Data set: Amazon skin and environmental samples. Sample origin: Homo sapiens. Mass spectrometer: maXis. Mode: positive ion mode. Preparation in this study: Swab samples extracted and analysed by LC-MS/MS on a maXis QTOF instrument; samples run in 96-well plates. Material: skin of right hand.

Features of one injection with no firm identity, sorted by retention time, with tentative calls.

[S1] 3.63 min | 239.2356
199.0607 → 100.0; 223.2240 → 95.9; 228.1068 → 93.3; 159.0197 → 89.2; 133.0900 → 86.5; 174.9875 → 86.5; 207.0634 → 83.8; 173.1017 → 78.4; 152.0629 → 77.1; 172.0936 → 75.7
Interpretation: Best ion formula, uncertain: C16H31O+. A better scan would help confirm this. Much of the strong signal is not assigned to this ion.

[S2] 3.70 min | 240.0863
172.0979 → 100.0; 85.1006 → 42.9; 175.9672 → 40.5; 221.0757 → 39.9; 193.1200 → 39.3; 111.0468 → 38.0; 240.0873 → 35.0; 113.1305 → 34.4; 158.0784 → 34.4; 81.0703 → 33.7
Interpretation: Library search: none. No confident formula. Small ions: 81.0703 C6H9+.

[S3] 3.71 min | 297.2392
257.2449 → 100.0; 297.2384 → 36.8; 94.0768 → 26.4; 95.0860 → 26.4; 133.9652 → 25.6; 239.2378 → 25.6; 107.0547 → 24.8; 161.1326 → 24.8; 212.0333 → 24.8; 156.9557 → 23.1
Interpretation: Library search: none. No confident formula. Small ions: 95.0860 C7H11+.

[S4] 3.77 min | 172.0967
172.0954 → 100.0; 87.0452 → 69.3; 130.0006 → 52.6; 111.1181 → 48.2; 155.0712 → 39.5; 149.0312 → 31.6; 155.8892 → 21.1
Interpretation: Best ion formula, uncertain: C8H14NO3+.

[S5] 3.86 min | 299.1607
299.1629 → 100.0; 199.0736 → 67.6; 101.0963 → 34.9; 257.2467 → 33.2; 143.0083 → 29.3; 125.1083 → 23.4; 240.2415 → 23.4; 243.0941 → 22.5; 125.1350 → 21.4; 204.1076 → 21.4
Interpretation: Best ion formula, uncertain: C12H28O6P+. A better scan would help confirm this. Much of the strong signal is not assigned to this ion.

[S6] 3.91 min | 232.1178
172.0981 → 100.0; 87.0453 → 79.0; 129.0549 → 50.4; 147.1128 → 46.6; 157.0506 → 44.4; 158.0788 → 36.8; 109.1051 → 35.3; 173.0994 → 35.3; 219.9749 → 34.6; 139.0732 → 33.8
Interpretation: Best ion formula, uncertain: C10H18NO5+. A better scan would help confirm this.

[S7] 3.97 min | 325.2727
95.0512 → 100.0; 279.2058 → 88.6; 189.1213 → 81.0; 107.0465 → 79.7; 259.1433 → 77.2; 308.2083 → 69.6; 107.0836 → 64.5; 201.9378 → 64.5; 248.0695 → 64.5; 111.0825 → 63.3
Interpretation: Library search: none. No confident formula.

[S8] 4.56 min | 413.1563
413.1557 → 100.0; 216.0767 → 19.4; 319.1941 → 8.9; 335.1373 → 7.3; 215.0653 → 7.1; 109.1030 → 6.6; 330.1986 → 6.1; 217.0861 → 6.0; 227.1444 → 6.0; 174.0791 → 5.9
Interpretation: Best ion formula, uncertain: C21H26NaO7+. A better scan would help confirm this.

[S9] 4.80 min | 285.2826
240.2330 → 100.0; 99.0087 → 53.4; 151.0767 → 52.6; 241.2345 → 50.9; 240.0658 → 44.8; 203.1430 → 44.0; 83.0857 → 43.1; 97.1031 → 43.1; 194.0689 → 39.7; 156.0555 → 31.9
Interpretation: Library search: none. No confident formula. Small ions: 83.0857 C6H11+.

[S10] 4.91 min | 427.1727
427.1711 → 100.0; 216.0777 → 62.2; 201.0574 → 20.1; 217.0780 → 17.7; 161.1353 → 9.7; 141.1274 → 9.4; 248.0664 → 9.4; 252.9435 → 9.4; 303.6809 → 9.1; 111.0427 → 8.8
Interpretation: C22H28NaO7+; most likely C22H28O7 as [M+Na]+. No structure assigned.

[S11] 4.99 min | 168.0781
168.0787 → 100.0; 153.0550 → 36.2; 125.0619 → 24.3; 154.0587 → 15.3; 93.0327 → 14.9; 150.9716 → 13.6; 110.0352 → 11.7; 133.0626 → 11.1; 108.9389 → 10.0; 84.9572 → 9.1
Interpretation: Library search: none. No confident formula. Small ions: 153.0550 C8H9O3+.

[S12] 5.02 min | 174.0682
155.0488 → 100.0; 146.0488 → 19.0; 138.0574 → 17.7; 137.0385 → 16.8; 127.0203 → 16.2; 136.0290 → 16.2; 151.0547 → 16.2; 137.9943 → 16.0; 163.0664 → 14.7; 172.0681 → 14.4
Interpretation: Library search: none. No confident formula.

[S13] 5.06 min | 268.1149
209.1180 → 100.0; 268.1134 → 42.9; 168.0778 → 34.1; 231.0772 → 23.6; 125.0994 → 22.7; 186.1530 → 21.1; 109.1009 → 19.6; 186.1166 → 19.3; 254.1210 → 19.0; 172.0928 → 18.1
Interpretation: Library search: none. No confident formula. Small ions: 109.1009 C8H13+.

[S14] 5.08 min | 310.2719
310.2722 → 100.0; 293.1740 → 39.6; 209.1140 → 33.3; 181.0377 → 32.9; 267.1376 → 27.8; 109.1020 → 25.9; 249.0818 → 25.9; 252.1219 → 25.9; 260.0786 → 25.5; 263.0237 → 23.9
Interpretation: Best ion formula, uncertain: C17H37NNaO2+. This ion alone may not settle the call. Much of the strong signal is not assigned to this ion.

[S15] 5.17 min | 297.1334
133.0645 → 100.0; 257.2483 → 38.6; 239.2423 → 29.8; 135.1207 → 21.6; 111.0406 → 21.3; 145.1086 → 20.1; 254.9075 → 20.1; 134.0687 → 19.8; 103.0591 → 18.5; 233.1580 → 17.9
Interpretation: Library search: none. No confident formula.
